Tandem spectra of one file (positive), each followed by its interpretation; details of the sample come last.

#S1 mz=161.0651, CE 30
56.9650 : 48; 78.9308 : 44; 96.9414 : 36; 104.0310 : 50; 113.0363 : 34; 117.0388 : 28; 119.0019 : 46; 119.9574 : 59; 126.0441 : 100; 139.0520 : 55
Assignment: Unassigned.

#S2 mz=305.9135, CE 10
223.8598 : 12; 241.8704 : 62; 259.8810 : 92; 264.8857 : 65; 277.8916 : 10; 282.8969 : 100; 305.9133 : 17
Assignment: Reads as inorganic or metal-containing ion.

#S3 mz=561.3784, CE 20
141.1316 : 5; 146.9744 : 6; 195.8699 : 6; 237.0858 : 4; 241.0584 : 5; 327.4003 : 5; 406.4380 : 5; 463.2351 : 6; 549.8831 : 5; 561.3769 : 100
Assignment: Tentative composition C28H58KO8+. This ion alone may not settle the call.

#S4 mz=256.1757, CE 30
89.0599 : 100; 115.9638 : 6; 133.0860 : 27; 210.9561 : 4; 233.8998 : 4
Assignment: [M+NH4]+ of C10H22O6, probably pentaethylene glycol, OCCOCCOCCOCCOCCO. Likely class: Organooxygen compounds.
Peak formulas, by exact mass: 89.0599 = C4H9O2+ (*CCOCCO) | 133.0860 = C6H13O3+ (*CCOCCOCCO)
Chance of each structure for C10H22O6 [M+NH4]+: pentaethylene glycol, OCCOCCOCCOCCOCCO: 0.71 | other: 0.29

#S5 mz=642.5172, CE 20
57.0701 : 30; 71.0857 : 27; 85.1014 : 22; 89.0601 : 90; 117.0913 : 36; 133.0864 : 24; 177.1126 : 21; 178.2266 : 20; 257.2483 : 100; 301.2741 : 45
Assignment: Ion C33H72NO10+, likely [M+NH4]+ of C33H68O10; structure open. Likely class: Organooxygen compounds.
Peak formulas, by exact mass: 57.0701 = C4H9+ | 71.0857 = C5H11+ | 85.1014 = C6H13+ | 89.0601 = C4H9O2+ | 117.0913 = C6H13O2+ | 133.0864 = C6H13O3+ | 177.1126 = C8H17O4+ | 257.2483 = C16H33O2+ | 301.2741 = C18H37O3+
Chance of each structure for C33H68O10 [M+NH4]+: CCCCCCCCCCCCOCCOCCOCCOCCOCCOCCOCCOCCOCCOC(C)C: 0.17 | other: 0.83

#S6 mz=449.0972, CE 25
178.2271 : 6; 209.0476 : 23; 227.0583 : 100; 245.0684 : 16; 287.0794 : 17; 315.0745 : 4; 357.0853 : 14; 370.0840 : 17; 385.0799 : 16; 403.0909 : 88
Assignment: Tentative formulas, best first: C21H18N2NaO8+ (85% of fragment height). Neutral losses: CH2O2 to 403.0909.

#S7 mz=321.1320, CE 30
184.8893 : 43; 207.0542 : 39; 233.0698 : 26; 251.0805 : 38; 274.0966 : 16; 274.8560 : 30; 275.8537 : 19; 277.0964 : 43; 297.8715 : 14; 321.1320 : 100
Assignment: No confident match or formula.

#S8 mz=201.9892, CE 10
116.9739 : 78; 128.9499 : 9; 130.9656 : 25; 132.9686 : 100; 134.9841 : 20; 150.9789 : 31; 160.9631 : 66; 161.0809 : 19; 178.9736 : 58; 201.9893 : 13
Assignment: Reads as inorganic or metal-containing ion.

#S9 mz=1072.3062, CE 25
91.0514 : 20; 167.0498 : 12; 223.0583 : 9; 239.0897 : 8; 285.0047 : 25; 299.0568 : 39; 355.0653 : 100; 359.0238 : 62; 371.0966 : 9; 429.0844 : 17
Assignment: Reads as siloxane background ion.

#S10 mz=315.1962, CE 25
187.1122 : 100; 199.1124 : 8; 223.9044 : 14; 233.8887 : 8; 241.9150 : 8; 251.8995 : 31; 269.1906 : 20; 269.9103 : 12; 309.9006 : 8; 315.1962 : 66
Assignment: Likely CC(C)c1ccc2c(c1)C(=O)CC1C(C)(C(=O)O)CCCC21C or a close isomer (C20H26O3, [M+H]+). Likely class: Prenol lipids.
Peak formulas, by exact mass: 187.1122 = C13H15O+ loss of C7H12O2 | 199.1124 = C14H15O+ loss of C6H12O2 | 269.1906 = C19H25O+ loss of CH2O2 | 315.1962 = precursor
Chance of each structure for C20H26O3 [M+H]+: CC(C)c1ccc2c(c1)C(=O)CC1C(C)(C(=O)O)CCCC21C: 0.13 | CC(C)c1ccc2c(c1)C(=O)CC1C(C)(OC=O)CCCC21C: 0.04 | C=CCOc1ccc2c(c1)C1(C)CCCC(C)(C(=O)O)C1CC2: 0.03 | other: 0.80

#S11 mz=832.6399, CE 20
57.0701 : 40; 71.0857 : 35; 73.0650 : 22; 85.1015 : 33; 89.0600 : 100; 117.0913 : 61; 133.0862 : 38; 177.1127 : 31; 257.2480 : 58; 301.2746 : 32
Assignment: [M+NH4]+ of C42H86O14; a weak lead is CCCCCCCCCCCCCCCCOCCOCCOCCOCCOCCOCCOCCOCCOCCOCCOCCOCCOCCO or something close to it. Likely class: Organooxygen compounds.
Peak formulas, by exact mass: 57.0701 = C4H9+ | 71.0857 = C5H11+ | 73.0650 = C4H9O+ | 85.1015 = C6H13+ | 89.0600 = C4H9O2+ | 117.0913 = C6H13O2+ | 133.0862 = C6H13O3+ | 177.1127 = C8H17O4+ | 257.2480 = C16H33O2+ | 301.2746 = C18H37O3+

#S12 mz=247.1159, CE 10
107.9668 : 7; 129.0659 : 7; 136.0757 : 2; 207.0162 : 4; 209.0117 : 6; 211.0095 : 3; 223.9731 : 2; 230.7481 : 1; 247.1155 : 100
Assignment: Small ions: 136.0757 C8H10NO+, 129.0659 C5H9N2O2+. Often a marker: 136.0757 (tyrosine immonium); isomers are possible.

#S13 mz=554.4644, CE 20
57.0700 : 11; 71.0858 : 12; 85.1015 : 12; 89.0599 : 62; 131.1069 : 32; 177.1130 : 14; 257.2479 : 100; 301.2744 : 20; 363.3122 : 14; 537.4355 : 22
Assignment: [M+NH4]+ of C29H60O8; a weak lead is CCCCCCCCCCCCCCCOCCOCCOCCOCCOCCOCCOCCO or something close to it. Likely class: Organooxygen compounds.
Peak formulas, by exact mass: 57.0700 = C4H9+ | 71.0858 = C5H11+ | 85.1015 = C6H13+ | 131.1069 = C7H15O2+ | 257.2479 = C16H33O2+ | 301.2744 = C18H37O3+ | 363.3122 = C20H43O5+ loss of C9H21NO3 | 537.4355 = C29H61O8+ loss of NH3

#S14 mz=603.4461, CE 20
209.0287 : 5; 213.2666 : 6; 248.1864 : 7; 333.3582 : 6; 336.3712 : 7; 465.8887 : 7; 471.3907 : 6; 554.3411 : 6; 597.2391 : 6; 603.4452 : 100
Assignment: Ion formula C31H64NaO9+; adduct and structure open. This ion alone may not settle the call.

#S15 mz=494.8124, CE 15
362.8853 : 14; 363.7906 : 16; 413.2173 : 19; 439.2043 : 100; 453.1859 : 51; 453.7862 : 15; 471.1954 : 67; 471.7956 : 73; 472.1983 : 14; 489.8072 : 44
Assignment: Reads as inorganic or metal-containing ion.

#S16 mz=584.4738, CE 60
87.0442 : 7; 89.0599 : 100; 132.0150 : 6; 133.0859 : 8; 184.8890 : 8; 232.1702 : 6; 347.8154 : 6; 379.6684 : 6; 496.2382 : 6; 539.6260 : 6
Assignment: Ion C30H66NO9+, likely [M+NH4]+ of C30H62O9; structure open.
Peak formulas, by exact mass: 87.0442 = C4H7O2+ | 89.0599 = C4H9O2+ | 133.0859 = C6H13O3+ | 232.1702 = C15H22NO+
Chance of each structure for C30H62O9 [M+NH4]+: CCCCCCCCCCCCCCOCCOCCOCCOCCOCCOCCOCCOCCO: 0.37 | CCCCCCCCOCCOCCOCCOCCOCCOCCOCCOCCOCCCCCC: 0.07 | CCCCCCCOCCOCCOCCOCCOCCOCCOCCOCCOCCCCCCC: 0.07 | other: 0.49

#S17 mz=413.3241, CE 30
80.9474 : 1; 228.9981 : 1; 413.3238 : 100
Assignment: Ion formula C22H46NaO5+; adduct and structure open. This ion alone may not settle the call.

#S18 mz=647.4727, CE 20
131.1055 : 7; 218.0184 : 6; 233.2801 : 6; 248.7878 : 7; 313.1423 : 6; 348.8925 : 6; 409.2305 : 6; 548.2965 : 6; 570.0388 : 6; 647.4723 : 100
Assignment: Ion formula C33H68NaO10+; adduct and structure open. This ion alone may not settle the call.

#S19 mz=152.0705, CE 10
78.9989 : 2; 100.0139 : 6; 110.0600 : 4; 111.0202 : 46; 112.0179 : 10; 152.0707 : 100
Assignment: Tentative composition C8H10NO2+.

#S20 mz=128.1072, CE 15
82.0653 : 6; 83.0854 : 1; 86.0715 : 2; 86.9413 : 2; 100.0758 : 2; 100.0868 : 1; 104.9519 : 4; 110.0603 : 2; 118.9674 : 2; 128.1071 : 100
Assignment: Ion formula C7H14NO+; adduct and structure open.

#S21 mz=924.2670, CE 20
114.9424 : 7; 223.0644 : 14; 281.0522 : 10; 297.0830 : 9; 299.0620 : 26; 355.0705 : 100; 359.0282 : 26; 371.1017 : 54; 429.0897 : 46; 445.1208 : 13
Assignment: Reads as siloxane background ion.

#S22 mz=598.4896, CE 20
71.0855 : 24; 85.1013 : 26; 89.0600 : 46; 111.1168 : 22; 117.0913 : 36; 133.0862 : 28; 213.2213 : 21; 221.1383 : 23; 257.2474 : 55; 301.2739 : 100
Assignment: Ion C31H68NO9+, likely [M+NH4]+ of C31H64O9; structure open. Likely class: Organooxygen compounds.
Peak formulas, by exact mass: 71.0855 = C5H11+ | 85.1013 = C6H13+ | 111.1168 = C8H15+ | 117.0913 = C6H13O2+ | 213.2213 = C14H29O+ | 257.2474 = C16H33O2+ | 301.2739 = C18H37O3+
Chance of each structure for C31H64O9 [M+NH4]+: CCCCCCCCCCCCOCCOCCOCCOCCOCCOCCOCCOCCOC(C)C: 0.09 | CCCCCCCCCCCCOCC(C)OCC(C)OCC(C)OCCOCCOCCOCCOCCO: 0.04 | other: 0.87

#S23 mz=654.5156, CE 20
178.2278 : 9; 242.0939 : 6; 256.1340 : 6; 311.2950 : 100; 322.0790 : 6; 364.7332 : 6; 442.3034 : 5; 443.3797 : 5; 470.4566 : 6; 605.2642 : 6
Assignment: Ion C34H72NO10+, likely [M+NH4]+ of C34H68O10; structure open.
Peak formulas, by exact mass: 256.1340 = C16H18NO2+ | 311.2950 = C20H39O2+ | 470.4566 = C29H60NO3+ loss of C5H12O7
Chance of each structure for C34H68O10 [M+NH4]+: CCCCCCCCCCCCCCCCCC(=O)OCCOCCOCCOCCOCCOCCOCCOCCO: 0.38 | other: 0.62

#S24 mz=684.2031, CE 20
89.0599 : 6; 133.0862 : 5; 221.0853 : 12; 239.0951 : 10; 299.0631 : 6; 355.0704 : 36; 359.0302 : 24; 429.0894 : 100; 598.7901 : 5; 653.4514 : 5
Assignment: Reads as siloxane background ion.

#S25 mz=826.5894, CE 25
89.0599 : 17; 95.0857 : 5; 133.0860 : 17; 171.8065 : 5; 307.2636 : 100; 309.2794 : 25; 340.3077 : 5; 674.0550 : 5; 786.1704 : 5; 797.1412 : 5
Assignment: Small ions: 133.0860 C6H13O3+, 95.0857 C7H11+, 89.0599 C4H9O2+. Often a marker: 133.0860 (polyethylene glycol unit), 89.0599 (polyethylene glycol unit); isomers are possible.

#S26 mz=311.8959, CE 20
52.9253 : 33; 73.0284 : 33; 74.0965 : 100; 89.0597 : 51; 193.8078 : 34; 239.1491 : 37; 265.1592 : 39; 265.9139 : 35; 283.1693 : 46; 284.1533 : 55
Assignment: Reads as inorganic or metal-containing ion. A better scan would help confirm this.

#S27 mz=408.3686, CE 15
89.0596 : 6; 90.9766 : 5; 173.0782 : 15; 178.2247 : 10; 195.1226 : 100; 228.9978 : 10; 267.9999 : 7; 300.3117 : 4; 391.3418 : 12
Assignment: Neutral losses: NH3 to 391.3418. Small ions: 89.0596 C4H9O2+.

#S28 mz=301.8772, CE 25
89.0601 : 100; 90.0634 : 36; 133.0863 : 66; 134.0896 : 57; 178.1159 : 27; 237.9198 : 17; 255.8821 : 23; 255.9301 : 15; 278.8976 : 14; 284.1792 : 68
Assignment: Small ions: 89.0601 C4H9O2+. Often a marker: 89.0601 (polyethylene glycol unit); isomers are possible.

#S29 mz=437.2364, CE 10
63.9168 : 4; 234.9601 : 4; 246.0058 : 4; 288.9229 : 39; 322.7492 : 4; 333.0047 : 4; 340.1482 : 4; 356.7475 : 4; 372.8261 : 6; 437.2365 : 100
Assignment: Tentative composition C18H38NaO10+. This ion alone may not settle the call.

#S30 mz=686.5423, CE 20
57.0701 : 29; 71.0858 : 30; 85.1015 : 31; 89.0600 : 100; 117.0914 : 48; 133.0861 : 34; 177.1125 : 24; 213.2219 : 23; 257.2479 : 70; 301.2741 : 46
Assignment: [M+NH4]+ of C35H72O11; a weak lead is CCCCCCCCCCCCCCCOCCOCCOCCOCCOCCOCCOCCOCCOCCOCCO or something close to it. Likely class: Organooxygen compounds.
Peak formulas, by exact mass: 57.0701 = C4H9+ | 71.0858 = C5H11+ | 85.1015 = C6H13+ | 89.0600 = C4H9O2+ | 117.0914 = C6H13O2+ | 133.0861 = C6H13O3+ | 177.1125 = C8H17O4+ | 213.2219 = C14H29O+ | 257.2479 = C16H33O2+ | 301.2741 = C18H37O3+

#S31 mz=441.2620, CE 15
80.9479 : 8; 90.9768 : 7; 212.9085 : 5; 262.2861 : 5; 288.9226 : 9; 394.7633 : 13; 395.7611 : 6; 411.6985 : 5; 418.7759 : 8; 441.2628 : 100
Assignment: Ion formula C22H42KO6+; adduct and structure open. This ion alone may not settle the call.

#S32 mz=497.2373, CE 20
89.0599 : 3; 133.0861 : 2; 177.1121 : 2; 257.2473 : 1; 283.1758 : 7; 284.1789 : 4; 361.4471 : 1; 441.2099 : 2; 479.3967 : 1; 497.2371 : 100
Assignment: Tentative composition C20H42KO11+. This ion alone may not settle the call.

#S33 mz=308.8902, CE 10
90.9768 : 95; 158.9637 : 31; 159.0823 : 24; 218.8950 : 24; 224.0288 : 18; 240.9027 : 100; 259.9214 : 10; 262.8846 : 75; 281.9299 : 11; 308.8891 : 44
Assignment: Reads as inorganic or metal-containing ion.

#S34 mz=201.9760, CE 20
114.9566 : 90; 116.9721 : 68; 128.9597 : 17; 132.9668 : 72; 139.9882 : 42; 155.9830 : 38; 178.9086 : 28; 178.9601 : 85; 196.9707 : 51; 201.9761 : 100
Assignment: Reads as inorganic or metal-containing ion.

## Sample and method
Species named by the depositors: Homo sapiens
Project: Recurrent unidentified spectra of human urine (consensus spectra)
